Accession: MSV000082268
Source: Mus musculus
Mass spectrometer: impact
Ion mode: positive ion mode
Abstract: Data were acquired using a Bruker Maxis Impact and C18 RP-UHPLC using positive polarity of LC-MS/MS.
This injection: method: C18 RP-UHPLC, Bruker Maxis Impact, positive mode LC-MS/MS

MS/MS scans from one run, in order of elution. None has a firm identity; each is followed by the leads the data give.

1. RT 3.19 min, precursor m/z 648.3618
# above 30% of base peak
216.100, 285.122 [C16H17N2O3+], 303.132, 233.152, 398.207
# 10-30%
517.266, 302.173, 105.066 [C3H9N2O2+], 648.362, 201.125 [C14H17O+], 215.141 [C15H19O+], 416.218, 286.116 [C15H16N3O3+], 415.259, 173.130 [C13H17+], 268.095, 370.212 [C14H32N3O8+], 499.256, 199.073, 181.062, 630.351, 304.135, 217.102
# below 10%
388.222, 188.104, 399.207, 284.163, 433.270
Call: Likely formula C27H49N7O11 ([M+H]+, ion C27H50N7O11+). Confidence 0.80.

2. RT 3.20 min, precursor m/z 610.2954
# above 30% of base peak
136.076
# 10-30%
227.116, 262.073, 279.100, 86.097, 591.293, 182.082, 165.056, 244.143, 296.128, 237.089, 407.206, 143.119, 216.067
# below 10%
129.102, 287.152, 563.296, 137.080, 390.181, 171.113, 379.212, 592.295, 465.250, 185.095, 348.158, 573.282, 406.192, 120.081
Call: Small ions: 86.097 C5H12N+. Often a marker: 86.097 (leucine or isoleucine immonium); isomers are possible. No confident formula. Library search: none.

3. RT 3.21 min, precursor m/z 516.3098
# above 30% of base peak
229.158 [C16H21O+], 242.153, 243.137, 197.131 [C15H17+], 116.072 [C5H10NO2+], 257.153
# 10-30%
260.164 [C16H22NO2+], 132.103 [C6H14NO2+], 385.213 [C16H29N6O5+], 254.117, 86.097 [C5H12N+], 101.072 [C4H9N2O+], 84.045 [C4H6NO+], 230.161, 184.135, 272.127, 240.101, 244.139
# below 10%
161.094 [C11H13O+], 143.083 [C11H11+], 152.109, 129.067 [C10H9+], 368.186, 386.203, 226.122, 198.134, 258.156, 225.126 [C16H17O+]
Call: Likely formula C22H41N7O7 ([M+H]+, ion C22H42N7O7+). This scan alone may not settle the call. Confidence 0.73.

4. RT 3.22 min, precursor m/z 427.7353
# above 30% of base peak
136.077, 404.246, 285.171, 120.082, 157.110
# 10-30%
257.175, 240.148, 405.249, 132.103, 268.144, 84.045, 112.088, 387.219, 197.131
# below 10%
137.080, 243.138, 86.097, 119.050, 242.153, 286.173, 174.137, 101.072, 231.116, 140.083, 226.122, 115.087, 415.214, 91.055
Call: Small ions: 115.087 C5H11N2O+, 101.072 C4H9N2O+, 86.097 C5H12N+, 84.045 C4H6NO+. No confident formula. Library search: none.

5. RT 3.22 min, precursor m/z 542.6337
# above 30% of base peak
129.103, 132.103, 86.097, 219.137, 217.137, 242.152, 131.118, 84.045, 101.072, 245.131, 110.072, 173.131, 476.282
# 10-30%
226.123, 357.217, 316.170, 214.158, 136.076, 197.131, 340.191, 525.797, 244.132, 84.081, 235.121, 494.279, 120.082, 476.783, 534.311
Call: Small ions: 101.072 C4H9N2O+, 86.097 C5H12N+, 84.081 C5H10N+, 84.045 C4H6NO+. Often a marker: 86.097 (leucine or isoleucine immonium), 84.081 (lysine or pipecolate immonium), 84.045 (glutamate or glutamine fragment); isomers are possible. No confident formula. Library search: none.

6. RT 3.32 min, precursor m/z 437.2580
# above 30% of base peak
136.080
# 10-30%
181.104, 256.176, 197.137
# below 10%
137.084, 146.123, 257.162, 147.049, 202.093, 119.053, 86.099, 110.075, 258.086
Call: Best ion formula, uncertain: C25H33N4O3+. This scan alone may not settle the call. Some main peaks are unassigned, so the spectrum may be mixed.

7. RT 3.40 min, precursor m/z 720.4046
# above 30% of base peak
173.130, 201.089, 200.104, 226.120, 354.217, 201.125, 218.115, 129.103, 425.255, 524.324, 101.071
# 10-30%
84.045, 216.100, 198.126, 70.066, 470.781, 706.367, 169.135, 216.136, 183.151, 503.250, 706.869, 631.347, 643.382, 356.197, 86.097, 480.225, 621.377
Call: Small ions: 101.071 C4H9N2O+, 86.097 C5H12N+, 84.045 C4H6NO+, 70.066 C4H8N+. Often a marker: 84.045 (glutamate or glutamine fragment), 70.066 (proline immonium); isomers are possible. Tentative formulas, best first: C34H62N3O11S+ (86% of fragment height). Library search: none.

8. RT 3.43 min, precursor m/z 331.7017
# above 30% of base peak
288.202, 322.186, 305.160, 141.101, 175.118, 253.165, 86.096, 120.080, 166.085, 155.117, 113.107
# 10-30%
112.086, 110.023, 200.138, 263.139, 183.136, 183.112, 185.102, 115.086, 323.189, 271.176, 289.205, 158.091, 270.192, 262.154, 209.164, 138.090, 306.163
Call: Small ions: 115.086 C5H11N2O+, 113.107 C6H13N2+, 86.096 C5H12N+. Often a marker: 86.096 (leucine or isoleucine immonium); isomers are possible. No confident formula. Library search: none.

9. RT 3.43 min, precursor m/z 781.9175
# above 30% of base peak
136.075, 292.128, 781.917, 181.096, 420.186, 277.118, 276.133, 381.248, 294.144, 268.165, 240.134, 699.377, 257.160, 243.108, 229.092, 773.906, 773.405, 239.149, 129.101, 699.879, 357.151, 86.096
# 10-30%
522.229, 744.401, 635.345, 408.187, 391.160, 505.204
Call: Small ions: 86.096 C5H12N+. Often a marker: 86.096 (leucine or isoleucine immonium); isomers are possible. No confident formula. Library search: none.

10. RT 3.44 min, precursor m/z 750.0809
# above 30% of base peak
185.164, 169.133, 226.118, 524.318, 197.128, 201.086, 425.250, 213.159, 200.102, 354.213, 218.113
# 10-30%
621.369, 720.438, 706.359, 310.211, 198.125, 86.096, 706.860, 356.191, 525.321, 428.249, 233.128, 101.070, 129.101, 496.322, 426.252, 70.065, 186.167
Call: Small ions: 101.070 C4H9N2O+, 86.096 C5H12N+, 70.065 C4H8N+. Often a marker: 86.096 (leucine or isoleucine immonium); isomers are possible. No confident formula. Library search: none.

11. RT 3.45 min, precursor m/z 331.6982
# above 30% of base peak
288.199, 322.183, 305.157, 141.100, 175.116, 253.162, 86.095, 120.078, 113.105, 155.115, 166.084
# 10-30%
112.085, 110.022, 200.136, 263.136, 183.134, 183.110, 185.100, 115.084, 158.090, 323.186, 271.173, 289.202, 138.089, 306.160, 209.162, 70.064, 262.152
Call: Small ions: 115.084 C5H11N2O+, 113.105 C6H13N2+, 86.095 C5H12N+, 70.064 C4H8N+. Often a marker: 86.095 (leucine or isoleucine immonium); isomers are possible. No confident formula. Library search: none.

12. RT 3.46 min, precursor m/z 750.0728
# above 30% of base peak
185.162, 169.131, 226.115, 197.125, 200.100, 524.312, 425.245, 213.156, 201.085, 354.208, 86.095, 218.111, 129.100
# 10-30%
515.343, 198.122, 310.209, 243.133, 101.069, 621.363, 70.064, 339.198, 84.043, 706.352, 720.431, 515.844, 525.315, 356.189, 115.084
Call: Small ions: 115.084 C5H11N2O+, 101.069 C4H9N2O+, 86.095 C5H12N+, 70.064 C4H8N+. Often a marker: 86.095 (leucine or isoleucine immonium), 70.064 (proline immonium); isomers are possible. No confident formula. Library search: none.

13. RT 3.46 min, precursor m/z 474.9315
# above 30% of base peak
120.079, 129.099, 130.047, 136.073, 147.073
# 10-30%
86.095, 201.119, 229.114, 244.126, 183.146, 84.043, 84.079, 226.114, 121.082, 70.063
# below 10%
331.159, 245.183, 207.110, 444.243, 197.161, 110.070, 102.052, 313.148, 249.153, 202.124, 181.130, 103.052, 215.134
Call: Small ions: 102.052 C4H8NO2+, 86.095 C5H12N+, 84.079 C5H10N+, 70.063 C4H8N+. Often a marker: 86.095 (leucine or isoleucine immonium); isomers are possible. No confident formula. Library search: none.

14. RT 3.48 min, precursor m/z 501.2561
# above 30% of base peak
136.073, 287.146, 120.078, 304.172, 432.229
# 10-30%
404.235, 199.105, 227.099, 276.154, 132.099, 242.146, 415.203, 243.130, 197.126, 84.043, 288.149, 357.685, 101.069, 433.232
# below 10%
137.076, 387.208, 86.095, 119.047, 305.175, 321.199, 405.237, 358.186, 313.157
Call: Small ions: 101.069 C4H9N2O+, 86.095 C5H12N+. No confident formula. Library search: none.

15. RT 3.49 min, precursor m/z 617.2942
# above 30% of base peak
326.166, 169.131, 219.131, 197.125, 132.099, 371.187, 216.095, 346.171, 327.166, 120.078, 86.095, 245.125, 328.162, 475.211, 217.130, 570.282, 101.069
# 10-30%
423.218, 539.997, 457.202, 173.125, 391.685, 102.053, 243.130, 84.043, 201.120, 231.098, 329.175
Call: Small ions: 102.053 C4H8NO2+, 101.069 C4H9N2O+, 86.095 C5H12N+. Often a marker: 86.095 (leucine or isoleucine immonium); isomers are possible. No confident formula. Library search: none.

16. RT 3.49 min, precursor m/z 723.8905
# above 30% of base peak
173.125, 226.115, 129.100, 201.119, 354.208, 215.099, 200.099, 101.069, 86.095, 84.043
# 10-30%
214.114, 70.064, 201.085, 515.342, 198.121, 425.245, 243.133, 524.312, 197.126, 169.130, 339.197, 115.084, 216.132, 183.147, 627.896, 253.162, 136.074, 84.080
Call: Small ions: 115.084 C5H11N2O+, 101.069 C4H9N2O+, 86.095 C5H12N+, 84.080 C5H10N+, 70.064 C4H8N+. Often a marker: 86.095 (leucine or isoleucine immonium), 84.080 (lysine or pipecolate immonium), 70.064 (proline immonium); isomers are possible. No confident formula. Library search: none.

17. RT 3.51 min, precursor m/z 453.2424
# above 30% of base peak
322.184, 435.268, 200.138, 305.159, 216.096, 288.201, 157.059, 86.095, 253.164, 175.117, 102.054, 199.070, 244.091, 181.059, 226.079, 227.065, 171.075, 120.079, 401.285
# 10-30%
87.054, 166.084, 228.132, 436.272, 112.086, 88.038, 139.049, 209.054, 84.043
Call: Small ions: 102.054 C4H8NO2+, 88.038 C3H6NO2+, 87.054 C3H7N2O+, 86.095 C5H12N+. Often a marker: 86.095 (leucine or isoleucine immonium); isomers are possible. No confident formula. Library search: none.

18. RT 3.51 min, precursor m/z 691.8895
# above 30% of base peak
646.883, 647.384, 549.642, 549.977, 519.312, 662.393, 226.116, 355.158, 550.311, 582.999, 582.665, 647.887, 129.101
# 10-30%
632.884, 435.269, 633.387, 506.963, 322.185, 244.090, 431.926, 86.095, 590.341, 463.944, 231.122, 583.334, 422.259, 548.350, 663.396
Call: Small ions: 86.095 C5H12N+. Often a marker: 86.095 (leucine or isoleucine immonium); isomers are possible. No confident formula. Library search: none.

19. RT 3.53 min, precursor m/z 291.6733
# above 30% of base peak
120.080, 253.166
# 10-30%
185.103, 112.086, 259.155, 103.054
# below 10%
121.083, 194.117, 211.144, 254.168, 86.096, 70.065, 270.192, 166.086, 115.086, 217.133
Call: Small ions: 86.096 C5H12N+, 70.065 C4H8N+. No confident formula. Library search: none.
